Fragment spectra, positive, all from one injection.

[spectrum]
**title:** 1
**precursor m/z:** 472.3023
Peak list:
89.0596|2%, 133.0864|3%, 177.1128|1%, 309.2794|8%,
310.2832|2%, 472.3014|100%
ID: By mass alone: 133.0864 C6H13O3+, 89.0596 C4H9O2+. Often a marker: 133.0864 (polyethylene glycol unit), 89.0596 (polyethylene glycol unit); isomers are possible. Formula: undetermined. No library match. RT 20.0 min.

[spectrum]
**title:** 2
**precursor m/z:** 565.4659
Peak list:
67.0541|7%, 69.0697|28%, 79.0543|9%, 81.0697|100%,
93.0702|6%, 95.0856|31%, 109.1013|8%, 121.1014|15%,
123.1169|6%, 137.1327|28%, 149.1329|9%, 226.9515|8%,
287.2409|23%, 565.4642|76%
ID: By mass alone: 149.1329 C11H17+, 137.1327 C10H17+, 123.1169 C9H15+, 121.1014 C9H13+, 109.1013 C8H13+, 95.0856 C7H11+, 93.0702 C7H9+, 81.0697 C6H9+, 79.0543 C6H7+, 69.0697 C5H9+, 67.0541 C5H7+. Formula candidates: C35H65O3S+ (score 0.19, explains 90%). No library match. RT 20.5 min.

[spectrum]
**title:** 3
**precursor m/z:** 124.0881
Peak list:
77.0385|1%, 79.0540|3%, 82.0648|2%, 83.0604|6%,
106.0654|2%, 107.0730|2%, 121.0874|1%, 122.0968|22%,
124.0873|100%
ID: Ion formula probably C6H10N3+. RT 21.3 min.

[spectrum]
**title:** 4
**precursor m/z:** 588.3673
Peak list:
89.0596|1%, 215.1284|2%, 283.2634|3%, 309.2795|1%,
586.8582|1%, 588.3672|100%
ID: By mass alone: 89.0596 C4H9O2+. Often a marker: 89.0596 (polyethylene glycol unit); isomers are possible. Formula candidates: C30H55NO8P+ (score 0.20, explains 87%). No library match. RT 20.1 min.

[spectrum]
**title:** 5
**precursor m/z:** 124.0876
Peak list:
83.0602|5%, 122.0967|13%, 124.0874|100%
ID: Ion formula probably C6H10N3+. RT 19.3 min.

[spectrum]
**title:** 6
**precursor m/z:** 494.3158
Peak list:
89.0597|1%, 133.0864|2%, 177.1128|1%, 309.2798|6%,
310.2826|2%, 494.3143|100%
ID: By mass alone: 133.0864 C6H13O3+, 89.0597 C4H9O2+. Often a marker: 133.0864 (polyethylene glycol unit), 89.0597 (polyethylene glycol unit); isomers are possible. Formula: undetermined. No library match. RT 20.0 min.

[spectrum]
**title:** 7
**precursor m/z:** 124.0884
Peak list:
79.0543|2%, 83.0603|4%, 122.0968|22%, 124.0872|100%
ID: Likely formula C6H9N3 ([M+H]+, ion C6H10N3+). RT 20.6 min.

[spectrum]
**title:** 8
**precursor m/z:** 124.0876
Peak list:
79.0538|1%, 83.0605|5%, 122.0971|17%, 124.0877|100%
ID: Likely formula C6H9N3 ([M+H]+, ion C6H10N3+). RT 20.1 min.

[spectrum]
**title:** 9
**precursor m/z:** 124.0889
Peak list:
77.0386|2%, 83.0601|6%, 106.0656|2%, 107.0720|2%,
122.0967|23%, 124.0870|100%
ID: Likely formula C6H9N3 ([M+H]+, ion C6H10N3+). RT 21.1 min.

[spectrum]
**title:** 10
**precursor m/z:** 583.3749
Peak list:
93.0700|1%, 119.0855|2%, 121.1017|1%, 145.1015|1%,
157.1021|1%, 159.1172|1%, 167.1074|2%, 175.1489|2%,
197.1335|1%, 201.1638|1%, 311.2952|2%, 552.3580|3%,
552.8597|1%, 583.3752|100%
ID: By mass alone: 159.1172 C12H15+, 157.1021 C12H13+, 145.1015 C11H13+, 121.1017 C9H13+, 119.0855 C9H11+, 93.0700 C7H9+. Formula candidates: C32H56O7P+ (score 0.20, explains 95%). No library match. RT 21.4 min.

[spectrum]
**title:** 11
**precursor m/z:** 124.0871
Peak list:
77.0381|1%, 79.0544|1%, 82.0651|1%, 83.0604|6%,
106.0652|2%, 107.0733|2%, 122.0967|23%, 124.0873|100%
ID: Ion formula probably C6H10N3+. RT 21.4 min.

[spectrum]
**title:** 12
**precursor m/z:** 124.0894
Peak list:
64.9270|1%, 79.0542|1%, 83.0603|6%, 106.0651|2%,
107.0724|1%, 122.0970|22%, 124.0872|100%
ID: By mass alone: 79.0542 C6H7+. Formula: undetermined. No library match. RT 21.4 min.

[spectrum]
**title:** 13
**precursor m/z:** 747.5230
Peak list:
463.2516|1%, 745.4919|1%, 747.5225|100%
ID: Ion formula probably C38H76NaO12+. Another ion of the same compound would help confirm this. RT 21.1 min.

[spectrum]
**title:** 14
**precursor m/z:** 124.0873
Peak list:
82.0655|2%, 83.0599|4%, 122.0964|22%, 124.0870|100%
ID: Ion formula probably C6H10N3+. RT 20.6 min.

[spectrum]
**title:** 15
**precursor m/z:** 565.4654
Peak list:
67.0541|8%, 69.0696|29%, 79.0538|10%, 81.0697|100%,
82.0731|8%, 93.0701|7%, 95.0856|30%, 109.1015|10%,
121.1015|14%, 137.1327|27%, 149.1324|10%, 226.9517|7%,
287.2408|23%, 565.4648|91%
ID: By mass alone: 149.1324 C11H17+, 137.1327 C10H17+, 121.1015 C9H13+, 109.1015 C8H13+, 95.0856 C7H11+, 93.0701 C7H9+, 81.0697 C6H9+, 79.0538 C6H7+, 69.0696 C5H9+, 67.0541 C5H7+. Formula candidates: C35H65O3S+ (score 0.13, explains 90%); C38H61O3+ (score 0.12, explains 83%). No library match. RT 20.6 min.

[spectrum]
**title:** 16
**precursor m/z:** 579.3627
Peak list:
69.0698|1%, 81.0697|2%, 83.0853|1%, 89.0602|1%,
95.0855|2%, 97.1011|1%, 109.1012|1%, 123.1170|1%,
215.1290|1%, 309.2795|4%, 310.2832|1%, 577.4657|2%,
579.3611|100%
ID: By mass alone: 123.1170 C9H15+, 109.1012 C8H13+, 97.1011 C7H13+, 95.0855 C7H11+, 89.0602 C4H9O2+, 83.0853 C6H11+, 81.0697 C6H9+, 69.0698 C5H9+. Often a marker: 89.0602 (polyethylene glycol unit); isomers are possible. Formula: undetermined. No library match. RT 20.2 min.

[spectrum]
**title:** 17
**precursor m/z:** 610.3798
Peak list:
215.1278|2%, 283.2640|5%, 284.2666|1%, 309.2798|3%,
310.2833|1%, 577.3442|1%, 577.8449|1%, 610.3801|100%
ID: Formula candidates: C29H56NO12+ (score 0.28, explains 69%). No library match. RT 20.1 min.

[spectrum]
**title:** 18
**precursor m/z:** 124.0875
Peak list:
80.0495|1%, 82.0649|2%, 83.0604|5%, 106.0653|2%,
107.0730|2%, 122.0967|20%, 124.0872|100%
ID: Ion formula probably C6H10N3+. RT 20.8 min.

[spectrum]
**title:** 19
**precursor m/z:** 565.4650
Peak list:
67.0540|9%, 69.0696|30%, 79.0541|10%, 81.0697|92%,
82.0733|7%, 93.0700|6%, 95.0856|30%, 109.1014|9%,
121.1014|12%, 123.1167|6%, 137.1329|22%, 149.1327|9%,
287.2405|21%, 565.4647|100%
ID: By mass alone: 149.1327 C11H17+, 137.1329 C10H17+, 123.1167 C9H15+, 121.1014 C9H13+, 109.1014 C8H13+, 95.0856 C7H11+, 93.0700 C7H9+, 81.0697 C6H9+, 79.0541 C6H7+, 69.0696 C5H9+, 67.0540 C5H7+. Formula candidates: C35H65O3S+ (score 0.15, explains 93%). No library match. RT 20.6 min.

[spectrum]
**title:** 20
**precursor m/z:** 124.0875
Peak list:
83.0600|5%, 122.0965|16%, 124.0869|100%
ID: Ion formula probably C6H10N3+. RT 20.6 min.

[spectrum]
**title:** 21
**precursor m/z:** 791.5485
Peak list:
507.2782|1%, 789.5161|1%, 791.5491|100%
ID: Ion formula probably C40H80NaO13+. Another ion of the same compound would help confirm this. RT 21.2 min.

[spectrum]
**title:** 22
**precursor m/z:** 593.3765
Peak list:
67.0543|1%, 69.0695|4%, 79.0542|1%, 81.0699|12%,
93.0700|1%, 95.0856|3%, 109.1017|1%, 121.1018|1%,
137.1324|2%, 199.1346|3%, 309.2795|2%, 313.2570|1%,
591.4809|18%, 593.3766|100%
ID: By mass alone: 137.1324 C10H17+, 121.1018 C9H13+, 109.1017 C8H13+, 95.0856 C7H11+, 93.0700 C7H9+, 81.0699 C6H9+, 79.0542 C6H7+, 69.0695 C5H9+, 67.0543 C5H7+. Formula: undetermined. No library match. RT 20.8 min.

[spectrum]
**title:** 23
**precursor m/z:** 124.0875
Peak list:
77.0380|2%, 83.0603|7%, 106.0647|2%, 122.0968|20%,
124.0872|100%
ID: Ion formula probably C6H10N3+. RT 19.5 min.

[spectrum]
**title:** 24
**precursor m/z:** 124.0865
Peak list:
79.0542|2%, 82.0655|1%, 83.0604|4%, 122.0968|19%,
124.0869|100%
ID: Likely formula C6H9N3 ([M+H]+, ion C6H10N3+). RT 20.4 min.

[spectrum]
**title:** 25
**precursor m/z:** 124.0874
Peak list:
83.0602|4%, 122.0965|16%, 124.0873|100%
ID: Ion formula probably C6H10N3+. RT 19.4 min.

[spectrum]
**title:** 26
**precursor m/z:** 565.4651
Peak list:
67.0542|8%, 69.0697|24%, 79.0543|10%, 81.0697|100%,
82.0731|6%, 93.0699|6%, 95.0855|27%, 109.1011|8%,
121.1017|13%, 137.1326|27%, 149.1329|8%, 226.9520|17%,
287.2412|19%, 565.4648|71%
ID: By mass alone: 149.1329 C11H17+, 137.1326 C10H17+, 121.1017 C9H13+, 109.1011 C8H13+, 95.0855 C7H11+, 93.0699 C7H9+, 81.0697 C6H9+, 79.0543 C6H7+, 69.0697 C5H9+, 67.0542 C5H7+. Formula candidates: C35H65O3S+ (score 0.12, explains 88%); C38H61O3+ (score 0.11, explains 81%). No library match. RT 20.5 min.

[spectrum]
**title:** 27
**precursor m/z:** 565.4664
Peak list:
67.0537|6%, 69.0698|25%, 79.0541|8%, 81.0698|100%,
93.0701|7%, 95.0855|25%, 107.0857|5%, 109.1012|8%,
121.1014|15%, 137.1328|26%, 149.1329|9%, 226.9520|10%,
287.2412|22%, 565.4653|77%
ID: By mass alone: 149.1329 C11H17+, 137.1328 C10H17+, 121.1014 C9H13+, 109.1012 C8H13+, 107.0857 C8H11+, 95.0855 C7H11+, 93.0701 C7H9+, 81.0698 C6H9+, 79.0541 C6H7+, 69.0698 C5H9+, 67.0537 C5H7+. Formula candidates: C31H65O8+ (score 0.23, explains 85%). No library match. RT 20.5 min.

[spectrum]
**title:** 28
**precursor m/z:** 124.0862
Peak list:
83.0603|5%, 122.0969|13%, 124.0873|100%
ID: Ion formula probably C6H10N3+. A better scan would help confirm this. RT 19.4 min.

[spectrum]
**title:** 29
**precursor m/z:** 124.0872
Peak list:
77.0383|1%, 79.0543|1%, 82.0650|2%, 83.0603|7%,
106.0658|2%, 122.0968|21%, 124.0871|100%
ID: Ion formula probably C6H10N3+. RT 21.0 min.

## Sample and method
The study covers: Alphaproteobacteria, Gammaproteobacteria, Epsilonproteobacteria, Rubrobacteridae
Acquired on: maXis
Extract: acetone extract of biomass
Material: bacterial cells
Method: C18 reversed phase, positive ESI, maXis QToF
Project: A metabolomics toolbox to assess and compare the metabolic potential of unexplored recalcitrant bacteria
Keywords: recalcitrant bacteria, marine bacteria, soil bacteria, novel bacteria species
